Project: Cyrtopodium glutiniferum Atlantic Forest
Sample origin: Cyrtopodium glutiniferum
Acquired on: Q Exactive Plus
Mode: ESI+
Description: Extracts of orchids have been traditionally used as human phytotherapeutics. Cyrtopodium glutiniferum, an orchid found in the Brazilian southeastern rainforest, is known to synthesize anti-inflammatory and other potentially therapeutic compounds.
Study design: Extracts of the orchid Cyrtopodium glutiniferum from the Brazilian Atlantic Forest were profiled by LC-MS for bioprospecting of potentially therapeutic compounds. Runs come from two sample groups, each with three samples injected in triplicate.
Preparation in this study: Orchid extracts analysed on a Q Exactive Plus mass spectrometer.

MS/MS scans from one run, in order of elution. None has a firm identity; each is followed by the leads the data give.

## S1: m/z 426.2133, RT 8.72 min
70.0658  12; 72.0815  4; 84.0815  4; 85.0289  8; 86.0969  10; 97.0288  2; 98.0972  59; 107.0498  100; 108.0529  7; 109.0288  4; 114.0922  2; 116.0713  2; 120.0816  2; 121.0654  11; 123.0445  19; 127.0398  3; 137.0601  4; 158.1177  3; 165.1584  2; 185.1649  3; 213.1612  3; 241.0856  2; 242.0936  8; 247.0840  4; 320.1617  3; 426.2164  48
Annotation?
Ion formula probably C21H32NO8+. (p = 0.58).
Peak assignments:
- m/z 426.2164 C21H32NO8+ precursor
- m/z 137.0601 C8H9O2+
- m/z 123.0445 C7H7O2+
- m/z 121.0654 C8H9O+
- m/z 109.0288 C6H5O2+
- m/z 107.0498 C7H7O+
- m/z 98.0972 C6H12N+
- m/z 86.0969 C5H12N+
- m/z 85.0289 C4H5O2+
- m/z 72.0815 C4H10N+
- m/z 70.0658 C4H8N+

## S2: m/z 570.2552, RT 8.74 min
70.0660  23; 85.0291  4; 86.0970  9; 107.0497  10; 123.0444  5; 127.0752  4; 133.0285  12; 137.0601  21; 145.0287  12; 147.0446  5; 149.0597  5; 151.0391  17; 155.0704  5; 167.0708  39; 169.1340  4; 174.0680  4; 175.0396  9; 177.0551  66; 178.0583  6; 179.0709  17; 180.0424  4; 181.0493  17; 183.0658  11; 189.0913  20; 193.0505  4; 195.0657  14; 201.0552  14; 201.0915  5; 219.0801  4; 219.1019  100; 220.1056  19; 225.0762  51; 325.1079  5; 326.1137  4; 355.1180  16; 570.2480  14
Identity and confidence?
Ion formula probably C27H40NO12+. (p = 0.90).
Peak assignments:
- m/z 225.0762 C11H13O5+
- m/z 219.1019 C13H15O3+
- m/z 201.0915 C13H13O2+
- m/z 201.0552 C12H9O3+
- m/z 195.0657 C10H11O4+
- m/z 189.0913 C12H13O2+
- m/z 183.0658 C9H11O4+
- m/z 179.0709 C10H11O3+
- m/z 177.0551 C10H9O3+
- m/z 175.0396 C10H7O3+
- m/z 167.0708 C9H11O3+
- m/z 155.0704 C8H11O3+
- m/z 151.0391 C8H7O3+
- m/z 149.0597 C9H9O2+
- m/z 147.0446 C9H7O2+
- m/z 145.0287 C9H5O2+
- m/z 137.0601 C8H9O2+
- m/z 133.0285 C8H5O2+
- m/z 127.0752 C7H11O2+
- m/z 123.0444 C7H7O2+
- m/z 107.0497 C7H7O+
- m/z 85.0291 C4H5O2+

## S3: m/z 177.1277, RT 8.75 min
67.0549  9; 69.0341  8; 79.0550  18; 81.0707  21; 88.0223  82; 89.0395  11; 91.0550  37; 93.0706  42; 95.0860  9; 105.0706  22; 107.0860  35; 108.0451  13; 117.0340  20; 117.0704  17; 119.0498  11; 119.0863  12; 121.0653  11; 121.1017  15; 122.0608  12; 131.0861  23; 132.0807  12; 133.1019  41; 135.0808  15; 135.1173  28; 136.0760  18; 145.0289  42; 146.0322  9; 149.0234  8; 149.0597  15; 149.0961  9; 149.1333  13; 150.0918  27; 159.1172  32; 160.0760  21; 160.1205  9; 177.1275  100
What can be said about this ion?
Ion formula C12H17O+; adduct and structure open. (p = 1.00).
Peak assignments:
- m/z 177.1275 C12H17O+ precursor
- m/z 159.1172 C12H15+
- m/z 149.1333 C11H17+
- m/z 149.0961 C10H13O+
- m/z 135.1173 C10H15+
- m/z 135.0808 C9H11O+
- m/z 133.1019 C10H13+
- m/z 131.0861 C10H11+
- m/z 121.1017 C9H13+
- m/z 121.0653 C8H9O+
- m/z 119.0863 C9H11+
- m/z 119.0498 C8H7O+
- m/z 117.0704 C9H9+
- m/z 107.0860 C8H11+
- m/z 105.0706 C8H9+
- m/z 95.0860 C7H11+
- m/z 93.0706 C7H9+
- m/z 91.0550 C7H7+
- m/z 89.0395 C7H5+
- m/z 81.0707 C6H9+
- m/z 79.0550 C6H7+
- m/z 69.0341 C4H5O+
- m/z 67.0549 C5H7+

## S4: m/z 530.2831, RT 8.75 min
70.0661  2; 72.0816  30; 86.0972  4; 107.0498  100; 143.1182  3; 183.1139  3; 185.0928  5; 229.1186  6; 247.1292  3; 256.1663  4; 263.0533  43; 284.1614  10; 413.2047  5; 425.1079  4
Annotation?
Fragments with one fitting formula: 107.0498 C7H7O+, 72.0816 C4H10N+. No formula scored well. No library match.

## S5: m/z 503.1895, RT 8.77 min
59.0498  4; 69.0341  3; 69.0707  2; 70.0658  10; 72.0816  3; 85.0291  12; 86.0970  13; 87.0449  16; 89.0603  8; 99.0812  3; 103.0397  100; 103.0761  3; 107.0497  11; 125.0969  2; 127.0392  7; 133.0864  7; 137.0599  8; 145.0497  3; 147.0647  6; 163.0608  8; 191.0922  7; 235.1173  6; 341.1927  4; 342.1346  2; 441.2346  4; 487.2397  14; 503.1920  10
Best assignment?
Fragments with one fitting formula: 163.0608 C6H11O5+, 133.0864 C6H13O3+, 127.0392 C6H7O3+, 107.0497 C7H7O+, 103.0397 C4H7O3+, 89.0603 C4H9O2+, 87.0449 C4H7O2+, 86.0970 C5H12N+, 85.0291 C4H5O2+, 70.0658 C4H8N+. No formula scored well. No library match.

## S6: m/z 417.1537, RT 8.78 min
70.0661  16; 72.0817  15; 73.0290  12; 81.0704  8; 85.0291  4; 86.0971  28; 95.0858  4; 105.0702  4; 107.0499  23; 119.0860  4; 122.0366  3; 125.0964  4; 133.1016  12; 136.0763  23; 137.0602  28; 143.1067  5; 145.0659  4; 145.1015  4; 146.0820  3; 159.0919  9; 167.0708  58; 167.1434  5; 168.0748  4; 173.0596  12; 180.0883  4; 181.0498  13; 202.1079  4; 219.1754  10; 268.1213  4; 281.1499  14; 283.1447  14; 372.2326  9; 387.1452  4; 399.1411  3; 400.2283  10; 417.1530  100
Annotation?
Fragments with one fitting formula: 146.0820 C6H12NO3+, 145.1015 C11H13+, 136.0763 C8H10NO+, 133.1016 C10H13+, 125.0964 C8H13O+, 119.0860 C9H11+, 107.0499 C7H7O+, 105.0702 C8H9+, 95.0858 C7H11+, 86.0971 C5H12N+, 85.0291 C4H5O2+, 81.0704 C6H9+, 73.0290 C3H5O2+. Possible markers: 136.0763 (tyrosine immonium), 86.0971 (leucine or isoleucine immonium). No formula scored well. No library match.

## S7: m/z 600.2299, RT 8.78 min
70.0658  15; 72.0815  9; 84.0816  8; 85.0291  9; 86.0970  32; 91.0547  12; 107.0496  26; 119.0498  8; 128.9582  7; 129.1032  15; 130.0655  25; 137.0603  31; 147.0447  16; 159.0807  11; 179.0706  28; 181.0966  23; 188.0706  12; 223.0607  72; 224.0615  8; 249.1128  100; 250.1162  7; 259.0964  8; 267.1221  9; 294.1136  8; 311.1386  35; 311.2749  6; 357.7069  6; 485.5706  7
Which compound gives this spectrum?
Ion formula probably C27H38NO14+. (p = 0.58).
Peak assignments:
- m/z 311.1386 C15H21NO6+•
- m/z 294.1136 C18H16NO3+
- m/z 249.1128 C14H17O4+
- m/z 223.0607 C11H11O5+
- m/z 179.0706 C10H11O3+
- m/z 159.0807 C11H11O+
- m/z 147.0447 C9H7O2+
- m/z 137.0603 C8H9O2+
- m/z 119.0498 C8H7O+
- m/z 107.0496 C7H7O+
- m/z 91.0547 C7H7+
- m/z 85.0291 C4H5O2+

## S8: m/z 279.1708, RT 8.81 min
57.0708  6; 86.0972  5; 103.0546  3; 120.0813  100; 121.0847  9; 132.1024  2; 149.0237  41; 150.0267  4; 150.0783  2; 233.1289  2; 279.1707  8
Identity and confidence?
Tentatively H-Ile-Phe, CCC(C)C(N)C(=O)NC(Cc1ccccc1)C(=O)O or a related isomer (C15H22N2O3, [M+H]+). Class: Carboxylic acids and derivatives. (p = 0.61).
Candidates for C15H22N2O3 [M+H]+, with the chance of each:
- H-Leu-Phe-OH, CC(C)CC(N)C(=O)NC(Cc1ccccc1)C(=O)O 12%
- H-Phe-Leu-OH, CC(C)CC(NC(=O)C(N)Cc1ccccc1)C(=O)O 6%
- H-Ile-Phe, CCC(C)C(N)C(=O)NC(Cc1ccccc1)C(=O)O 5%
- Phenylalanylisoleucine, CCC(C)C(NC(=O)C(N)Cc1ccccc1)C(=O)O 3%
- none of these 74%
Peak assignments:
- m/z 279.1707 C15H23N2O3+ precursor
- m/z 149.0237 C8H5O3+
- m/z 120.0813 C8H10N+
- m/z 86.0972 C5H12N+
- m/z 57.0708 C4H9+
